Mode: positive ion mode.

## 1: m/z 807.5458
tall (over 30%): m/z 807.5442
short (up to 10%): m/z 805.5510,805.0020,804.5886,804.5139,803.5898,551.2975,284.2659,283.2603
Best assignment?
Best ion formula, uncertain: C40H80NaO14+. Another ion of the same compound would help confirm this. Eluted at 7.3 min.

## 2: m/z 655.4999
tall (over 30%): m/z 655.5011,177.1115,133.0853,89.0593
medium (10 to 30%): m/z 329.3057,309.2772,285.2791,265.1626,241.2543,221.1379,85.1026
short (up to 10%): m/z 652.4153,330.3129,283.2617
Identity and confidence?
By mass alone: 89.0593 C4H9O2+. No formula scored well. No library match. Eluted at 7.0 min.

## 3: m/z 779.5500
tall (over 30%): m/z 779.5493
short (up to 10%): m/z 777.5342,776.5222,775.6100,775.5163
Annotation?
Best ion formula, uncertain: C39H80NaO13+. Another ion of the same compound would help confirm this. Eluted at 7.1 min.

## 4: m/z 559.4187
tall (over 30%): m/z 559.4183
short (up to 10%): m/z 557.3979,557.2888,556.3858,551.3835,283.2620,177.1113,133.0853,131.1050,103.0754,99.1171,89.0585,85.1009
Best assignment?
Ion C29H60NaO8+, likely [M+Na]+ of C29H60O8; structure open. This scan alone may not settle the call. (p = 0.71). Eluted at 7.2 min.
Structure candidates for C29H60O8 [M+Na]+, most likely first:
- CCCCCCCCCCCCCCCOCCOCCOCCOCCOCCOCCOCCO, p=0.08
- CCCCCCCCCCCCOCCOCCOCCOCCOCCCCCOCCOCCO, p=0.06
- something else, p=0.86
Fragment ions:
- 559.4183 = precursor
- 283.2620 = C18H35O2+
- 103.0754 = C5H11O2+
- 99.1171 = C7H15+
- 85.1009 = C6H13+

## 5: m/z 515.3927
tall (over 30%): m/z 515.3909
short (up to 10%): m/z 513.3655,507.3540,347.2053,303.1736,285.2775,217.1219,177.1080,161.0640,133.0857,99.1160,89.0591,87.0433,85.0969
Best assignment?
Best ion formula, uncertain: C27H56NaO7+. This scan alone may not settle the call. Eluted at 7.2 min.

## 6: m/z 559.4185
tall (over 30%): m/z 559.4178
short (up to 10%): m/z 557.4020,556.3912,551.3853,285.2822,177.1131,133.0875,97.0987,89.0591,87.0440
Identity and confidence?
Best ion formula, uncertain: C29H60NaO8+. This scan alone may not settle the call. Eluted at 7.2 min.

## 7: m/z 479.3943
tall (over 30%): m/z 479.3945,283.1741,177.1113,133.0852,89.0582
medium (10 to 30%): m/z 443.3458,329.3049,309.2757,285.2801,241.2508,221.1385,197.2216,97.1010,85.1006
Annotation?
Ion C26H55O7+, likely [M+H]+ of C26H54O7; structure open. Likely class: Organooxygen compounds. (p = 0.96). Eluted at 7.1 min.
Structure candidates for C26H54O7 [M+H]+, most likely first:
- 3,6,9,12,15,18-Hexaoxadotriacontan-1-ol, CCCCCCCCCCCCCCOCCOCCOCCOCCOCCOCCO, p=0.47
- something else, p=0.53
Fragment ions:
- 479.3945 = precursor
- 329.3049 = C20H41O3+ (loss of C6H14O4)
- 283.1741 = C12H27O7+ (loss of C14H28)
- 241.2508 = C16H33O+
- 97.1010 = C7H13+
- 85.1006 = C6H13+

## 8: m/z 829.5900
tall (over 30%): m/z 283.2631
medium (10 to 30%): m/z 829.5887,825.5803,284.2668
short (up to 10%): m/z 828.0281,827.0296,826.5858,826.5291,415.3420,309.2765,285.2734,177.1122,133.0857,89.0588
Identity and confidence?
Best ion formula, uncertain: C42H85O15+. Another ion of the same compound would help confirm this. (p = 0.66). Eluted at 7.3 min.
Fragment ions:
- 829.5887 = precursor
- 309.2765 = C20H37O2+
- 283.2631 = C18H35O2+
- 133.0857 = C6H13O3+
- 89.0588 = C4H9O2+

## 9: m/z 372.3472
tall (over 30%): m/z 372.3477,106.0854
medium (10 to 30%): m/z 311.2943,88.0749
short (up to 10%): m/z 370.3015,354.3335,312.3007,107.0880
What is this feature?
[M+H]+ of C22H45NO3; probably N,N-bis(2-hydroxyethyl)octadecanamide, CCCCCCCCCCCCCCCCCC(=O)N(CCO)CCO or a near isomer. Likely class: Fatty Acyls. (p = 0.77). Eluted at 7.1 min.
Structure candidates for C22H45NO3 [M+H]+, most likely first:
- N,N-bis(2-hydroxyethyl)octadecanamide, CCCCCCCCCCCCCCCCCC(=O)N(CCO)CCO, p=0.77
- something else, p=0.23
Fragment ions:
- 372.3477 = precursor
- 311.2943 = C20H39O2+ (loss of C2H7NO)
- 106.0854 = C4H12NO2+
- 88.0749 = C4H10NO+

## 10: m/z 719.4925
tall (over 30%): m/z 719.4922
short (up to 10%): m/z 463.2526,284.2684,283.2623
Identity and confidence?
Best ion formula, uncertain: C36H72NaO12+. This scan alone may not settle the call. Eluted at 7.3 min.

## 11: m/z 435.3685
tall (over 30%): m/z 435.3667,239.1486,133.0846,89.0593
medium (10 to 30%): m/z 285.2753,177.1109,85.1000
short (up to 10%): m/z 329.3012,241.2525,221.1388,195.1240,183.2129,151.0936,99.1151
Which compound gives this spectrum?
Ion C24H51O6+, likely [M+H]+ of C24H50O6; structure open. This scan alone may not settle the call. (p = 0.73). Eluted at 7.1 min.
Structure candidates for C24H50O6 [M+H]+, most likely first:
- CCCCCCCCCCCCCCOCCOCCOCCOCCOCCO, p=0.34
- CCCCCCCCOCCOCCOCCOCCOCCOCCCCCC, p=0.17
- CCCCCCCCCCOCCOCCOCCOCCOCCOCCCC, p=0.04
- CCCCCCCOCCOCCOCCOCCOCCOCCCCCCC, p=0.04
- something else, p=0.41
Fragment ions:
- 435.3667 = precursor
- 241.2525 = C16H33O+ (loss of C8H18O5)
- 239.1486 = C10H23O6+ (loss of C14H28)
- 85.1000 = C6H13+

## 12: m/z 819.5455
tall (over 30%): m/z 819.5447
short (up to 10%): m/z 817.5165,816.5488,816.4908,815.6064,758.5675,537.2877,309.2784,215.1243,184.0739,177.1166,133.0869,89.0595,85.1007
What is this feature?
By mass alone: 89.0595 C4H9O2+, 85.1007 C6H13+. No formula scored well. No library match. Eluted at 7.2 min.

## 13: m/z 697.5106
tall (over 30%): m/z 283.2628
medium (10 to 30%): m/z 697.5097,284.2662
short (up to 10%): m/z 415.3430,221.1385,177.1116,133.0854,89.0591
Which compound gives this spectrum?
Tentatively CCCCCCCCCCCCCCCC(=O)OCCOCCOCCOCCOCCOCCOCCOCCOCCOCCO or a related isomer (C36H72O12, [M+H]+). Likely class: Fatty Acyls. (p = 0.64). Eluted at 7.3 min.
Structure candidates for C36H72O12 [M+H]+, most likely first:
- CCCCCCCCCCCCCCCC(=O)OCCOCCOCCOCCOCCOCCOCCOCCOCCOCCO, p=0.64
- something else, p=0.36
Fragment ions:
- 697.5097 = precursor
- 283.2628 = C18H35O2+
- 177.1116 = C8H17O4+
- 133.0854 = C6H13O3+
- 89.0591 = C4H9O2+

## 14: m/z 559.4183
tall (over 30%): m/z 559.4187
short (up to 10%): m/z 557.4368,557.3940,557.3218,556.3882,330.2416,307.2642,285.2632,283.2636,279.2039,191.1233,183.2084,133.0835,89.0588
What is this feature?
Best ion formula, uncertain: C29H60NaO8+. This scan alone may not settle the call. Eluted at 7.2 min.

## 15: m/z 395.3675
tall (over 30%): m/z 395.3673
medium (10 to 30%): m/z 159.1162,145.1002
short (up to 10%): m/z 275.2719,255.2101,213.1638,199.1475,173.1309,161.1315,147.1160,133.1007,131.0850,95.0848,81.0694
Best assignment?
Best ion formula, uncertain: C29H47+. Likely class: Steroids and steroid derivatives. (p = 0.88). Eluted at 7.0 min.
Structure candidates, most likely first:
- Ikshusterol, CCC(CCC(C)C1CCC2C3C(O)C=C4CC(O)CCC4(C)C3CCC12C)C(C)C as [M+H-2H2O]+, p=0.19
- Stigmast-4-ene-3,6-diol, CCC(CCC(C)C1CCC2C3CC(O)C4=CC(O)CCC4(C)C3CCC12C)C(C)C as [M+H-2H2O]+, p=0.04
- CCC(CCC(C)C1CCC2C3C=CC4=CC=CCC4(C)C3CCC12C)C(C)C as [M+H]+, p=0.04
- something else, p=0.73
Fragment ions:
- 395.3673 = precursor
- 275.2719 = C20H35+ (loss of C9H12)
- 255.2101 = C19H27+ (loss of C10H20)
- 213.1638 = C16H21+ (loss of C13H26)
- 199.1475 = C15H19+ (loss of C14H28)
- 173.1309 = C13H17+
- 161.1315 = C12H17+
- 159.1162 = C12H15+
- 147.1160 = C11H15+
- 145.1002 = C11H13+
- 133.1007 = C10H13+
- 131.0850 = C10H11+
- 95.0848 = C7H11+
- 81.0694 = C6H9+

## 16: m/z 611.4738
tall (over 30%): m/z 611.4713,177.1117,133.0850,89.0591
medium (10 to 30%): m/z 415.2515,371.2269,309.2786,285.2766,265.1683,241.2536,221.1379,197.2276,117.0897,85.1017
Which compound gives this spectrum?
Tentatively CCCCCCCCCCCCCCOCCOCCOCCOCCOCCOCCOCCOCCOCCO or a related isomer (C32H66O10, [M+H]+). Likely class: Organooxygen compounds. (p = 0.70). Eluted at 7.1 min.
Structure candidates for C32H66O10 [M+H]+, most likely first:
- CCCCCCCCCCCCCCOCCOCCOCCOCCOCCOCCOCCOCCOCCO, p=0.70
- something else, p=0.30
Fragment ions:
- 611.4713 = precursor
- 415.2515 = C18H39O10+ (loss of C14H28)
- 371.2269 = C16H35O9+
- 309.2786 = C20H37O2+
- 285.2766 = C18H37O2+
- 221.1379 = C10H21O5+
- 177.1117 = C8H17O4+
- 133.0850 = C6H13O3+
- 117.0897 = C6H13O2+
- 89.0591 = C4H9O2+
- 85.1017 = C6H13+

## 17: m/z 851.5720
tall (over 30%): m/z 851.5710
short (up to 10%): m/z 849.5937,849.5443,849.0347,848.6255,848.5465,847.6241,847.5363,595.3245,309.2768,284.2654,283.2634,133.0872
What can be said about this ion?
Best ion formula, uncertain: C42H84NaO15+. Another ion of the same compound would help confirm this. Eluted at 7.2 min.

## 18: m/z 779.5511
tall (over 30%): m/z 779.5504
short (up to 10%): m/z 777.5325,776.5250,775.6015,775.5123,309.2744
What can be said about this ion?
Best ion formula, uncertain: C39H80NaO13+. Another ion of the same compound would help confirm this. Eluted at 7.1 min.

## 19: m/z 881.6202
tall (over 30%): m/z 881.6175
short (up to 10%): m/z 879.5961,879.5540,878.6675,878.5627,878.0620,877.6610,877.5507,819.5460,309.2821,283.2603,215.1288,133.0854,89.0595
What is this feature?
By mass alone: 133.0854 C6H13O3+, 89.0595 C4H9O2+. No formula scored well. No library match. Eluted at 7.2 min.

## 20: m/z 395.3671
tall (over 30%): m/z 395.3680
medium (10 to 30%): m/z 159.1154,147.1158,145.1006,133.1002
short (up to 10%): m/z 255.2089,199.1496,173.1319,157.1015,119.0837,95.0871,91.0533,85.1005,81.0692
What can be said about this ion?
Best ion formula, uncertain: C29H47+. Likely class: Steroids and steroid derivatives. (p = 0.88). Eluted at 7.0 min.
Structure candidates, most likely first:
- Ikshusterol, CCC(CCC(C)C1CCC2C3C(O)C=C4CC(O)CCC4(C)C3CCC12C)C(C)C as [M+H-2H2O]+, p=0.19
- Stigmast-4-ene-3,6-diol, CCC(CCC(C)C1CCC2C3CC(O)C4=CC(O)CCC4(C)C3CCC12C)C(C)C as [M+H-2H2O]+, p=0.04
- CCC(CCC(C)C1CCC2C3C=CC4=CC=CCC4(C)C3CCC12C)C(C)C as [M+H]+, p=0.04
- something else, p=0.73
Fragment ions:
- 395.3680 = precursor
- 255.2089 = C19H27+ (loss of C10H20)
- 173.1319 = C13H17+
- 159.1154 = C12H15+
- 157.1015 = C12H13+
- 147.1158 = C11H15+
- 145.1006 = C11H13+
- 133.1002 = C10H13+
- 91.0533 = C7H7+
- 85.1005 = C6H13+
- 81.0692 = C6H9+

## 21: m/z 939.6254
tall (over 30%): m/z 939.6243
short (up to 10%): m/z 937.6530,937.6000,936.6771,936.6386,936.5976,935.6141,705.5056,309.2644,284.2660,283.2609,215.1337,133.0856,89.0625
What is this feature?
Best ion formula, uncertain: C46H92NaO17+. This scan alone may not settle the call. Eluted at 7.2 min.

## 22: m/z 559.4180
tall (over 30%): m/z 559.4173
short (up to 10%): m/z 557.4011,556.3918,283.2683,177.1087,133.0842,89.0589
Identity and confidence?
Best ion formula, uncertain: C29H60NaO8+. This scan alone may not settle the call. Eluted at 7.2 min.

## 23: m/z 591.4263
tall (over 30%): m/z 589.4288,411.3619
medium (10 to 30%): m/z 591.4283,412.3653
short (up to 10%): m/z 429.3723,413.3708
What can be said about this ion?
Ion C35H59O7+, likely [M+H]+ of C35H58O7; structure open. Some main peaks are unassigned, so the spectrum may be mixed. Eluted at 7.1 min.

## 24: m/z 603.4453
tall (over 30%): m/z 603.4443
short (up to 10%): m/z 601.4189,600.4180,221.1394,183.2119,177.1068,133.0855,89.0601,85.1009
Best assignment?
Best ion formula, uncertain: C31H64NaO9+. Another ion of the same compound would help confirm this. Eluted at 7.2 min.

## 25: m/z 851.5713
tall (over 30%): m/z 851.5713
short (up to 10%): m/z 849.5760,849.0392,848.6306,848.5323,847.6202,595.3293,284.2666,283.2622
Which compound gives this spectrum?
Best ion formula, uncertain: C42H84NaO15+. Another ion of the same compound would help confirm this. Eluted at 7.3 min.

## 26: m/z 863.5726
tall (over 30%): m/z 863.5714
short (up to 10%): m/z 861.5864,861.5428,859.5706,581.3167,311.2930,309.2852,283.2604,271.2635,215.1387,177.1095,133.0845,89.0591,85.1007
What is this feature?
By mass alone: 89.0591 C4H9O2+, 85.1007 C6H13+. No formula scored well. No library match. Eluted at 7.2 min.

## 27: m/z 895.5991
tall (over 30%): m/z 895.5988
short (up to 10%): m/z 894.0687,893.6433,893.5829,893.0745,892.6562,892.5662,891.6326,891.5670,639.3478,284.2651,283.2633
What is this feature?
Best ion formula, uncertain: C44H88NaO16+. Another ion of the same compound would help confirm this. Eluted at 7.2 min.

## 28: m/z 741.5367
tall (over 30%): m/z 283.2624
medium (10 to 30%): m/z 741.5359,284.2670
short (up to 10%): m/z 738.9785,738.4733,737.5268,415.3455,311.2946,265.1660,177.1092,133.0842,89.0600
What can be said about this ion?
Tentatively CCCCCCCCCCCCCCCC(=O)OCCOCCOCCOCCOCCOCCOCCOCCOCCOCCOCCO or a related isomer (C38H76O13, [M+H]+). (p = 0.67). Eluted at 7.3 min.
Structure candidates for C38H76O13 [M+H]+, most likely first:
- CCCCCCCCCCCCCCCC(=O)OCCOCCOCCOCCOCCOCCOCCOCCOCCOCCOCCO, p=0.67
- something else, p=0.33
Fragment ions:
- 741.5359 = precursor
- 311.2946 = C20H39O2+
- 283.2624 = C18H35O2+
- 89.0600 = C4H9O2+

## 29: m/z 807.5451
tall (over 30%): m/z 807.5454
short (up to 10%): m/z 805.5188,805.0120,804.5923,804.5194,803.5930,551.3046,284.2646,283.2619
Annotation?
Best ion formula, uncertain: C40H80NaO14+. Another ion of the same compound would help confirm this. Eluted at 7.3 min.
